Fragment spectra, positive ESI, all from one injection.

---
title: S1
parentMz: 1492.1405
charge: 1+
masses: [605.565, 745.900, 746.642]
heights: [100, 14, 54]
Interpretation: Tentative composition C82H161N2O16P2+. This ion alone may not settle the call. Some main peaks are unassigned, so the spectrum may be mixed. RT = 1352 s

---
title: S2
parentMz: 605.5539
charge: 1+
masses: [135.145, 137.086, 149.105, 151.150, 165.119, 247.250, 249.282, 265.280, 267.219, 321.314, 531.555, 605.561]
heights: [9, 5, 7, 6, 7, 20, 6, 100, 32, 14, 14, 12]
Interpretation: Tentative composition C39H73O4+. A better scan would help confirm this. Some main peaks are unassigned, so the spectrum may be mixed. RT = 1350 s

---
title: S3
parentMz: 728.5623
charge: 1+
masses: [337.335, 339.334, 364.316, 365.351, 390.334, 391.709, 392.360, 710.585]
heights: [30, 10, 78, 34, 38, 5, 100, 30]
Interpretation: Tentative composition C41H79NO7P+. Likely class: Glycerophospholipids. A better scan would help confirm this. RT = 1336 s

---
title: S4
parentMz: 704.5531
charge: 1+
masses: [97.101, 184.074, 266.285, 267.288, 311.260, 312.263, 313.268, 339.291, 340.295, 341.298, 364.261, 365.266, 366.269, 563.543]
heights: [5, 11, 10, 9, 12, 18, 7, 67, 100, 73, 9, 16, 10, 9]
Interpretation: By mass alone: 97.101 C7H13+. RT = 1322 s

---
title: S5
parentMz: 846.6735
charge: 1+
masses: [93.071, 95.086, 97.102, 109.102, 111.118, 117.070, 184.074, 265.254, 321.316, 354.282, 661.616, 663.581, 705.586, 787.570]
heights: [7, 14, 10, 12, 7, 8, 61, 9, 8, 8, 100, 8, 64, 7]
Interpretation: By mass alone: 117.070 C9H9+, 111.118 C8H15+, 109.102 C8H13+, 97.102 C7H13+, 95.086 C7H11+, 93.071 C7H9+. RT = 1343 s

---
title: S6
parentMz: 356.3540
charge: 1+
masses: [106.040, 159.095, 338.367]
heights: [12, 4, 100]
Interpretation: Ion formula C22H46NO2+; adduct and structure open. Some main peaks are unassigned, so the spectrum may be mixed. RT = 1358 s

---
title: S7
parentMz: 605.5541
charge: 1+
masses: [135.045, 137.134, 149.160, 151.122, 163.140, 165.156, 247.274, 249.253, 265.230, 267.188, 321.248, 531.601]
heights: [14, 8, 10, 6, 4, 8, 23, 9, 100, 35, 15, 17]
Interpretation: Ion formula C39H73O4+; adduct and structure open. A better scan would help confirm this. Some main peaks are unassigned, so the spectrum may be mixed. RT = 1361 s

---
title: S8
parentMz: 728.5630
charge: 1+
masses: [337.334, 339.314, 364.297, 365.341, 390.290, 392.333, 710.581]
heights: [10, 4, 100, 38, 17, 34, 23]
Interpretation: Ion formula C41H79NO7P+; adduct and structure open. A better scan would help confirm this. RT = 1345 s

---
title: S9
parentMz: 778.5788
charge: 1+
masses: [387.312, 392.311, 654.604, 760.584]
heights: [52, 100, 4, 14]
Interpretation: Ion formula C45H81NO7P+; adduct and structure open. Likely class: Glycerophospholipids. A better scan would help confirm this. RT = 1333 s

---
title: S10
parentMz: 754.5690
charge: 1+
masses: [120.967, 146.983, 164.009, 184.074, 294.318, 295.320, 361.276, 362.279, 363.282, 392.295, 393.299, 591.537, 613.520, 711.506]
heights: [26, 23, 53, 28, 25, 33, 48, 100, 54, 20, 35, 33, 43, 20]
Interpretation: Unknown. RT = 1324 s

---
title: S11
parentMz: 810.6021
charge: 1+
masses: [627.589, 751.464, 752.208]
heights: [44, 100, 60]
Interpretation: Ion formula C44H86NNaO8P+; adduct and structure open. A better scan would help confirm this. Some main peaks are unassigned, so the spectrum may be mixed. RT = 1331 s

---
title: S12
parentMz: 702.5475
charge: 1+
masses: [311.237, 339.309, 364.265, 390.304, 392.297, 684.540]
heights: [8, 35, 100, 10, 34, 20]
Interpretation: Ion formula C39H77NO7P+; adduct and structure open. A better scan would help confirm this. RT = 1327 s.
Peaks: 364.265 = C25H34NO+; 311.237 = C15H36O4P+

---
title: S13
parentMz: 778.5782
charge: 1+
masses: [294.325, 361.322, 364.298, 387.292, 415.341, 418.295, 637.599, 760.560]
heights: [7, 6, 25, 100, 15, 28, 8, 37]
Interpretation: Tentative composition C45H81NO7P+. RT = 1324 s

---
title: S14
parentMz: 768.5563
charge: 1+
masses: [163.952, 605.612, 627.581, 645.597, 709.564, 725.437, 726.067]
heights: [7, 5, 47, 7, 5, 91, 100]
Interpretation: Tentative composition C41H80NNaO8P+. A better scan would help confirm this. Some main peaks are unassigned, so the spectrum may be mixed. RT = 1348 s

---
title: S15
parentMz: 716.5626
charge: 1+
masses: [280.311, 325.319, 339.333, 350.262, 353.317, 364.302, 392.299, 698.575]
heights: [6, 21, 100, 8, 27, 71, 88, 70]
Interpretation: Ion formula C40H79NO7P+; adduct and structure open. A better scan would help confirm this. Some main peaks are unassigned, so the spectrum may be mixed. RT = 1357 s

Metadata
Organism: Homo sapiens
Mass spectrometer: LTQ Orbitrap Velos
Run details: treatment: viral protein E plasmid; material: cells; strain: HEK293T; time: 48 h
Study: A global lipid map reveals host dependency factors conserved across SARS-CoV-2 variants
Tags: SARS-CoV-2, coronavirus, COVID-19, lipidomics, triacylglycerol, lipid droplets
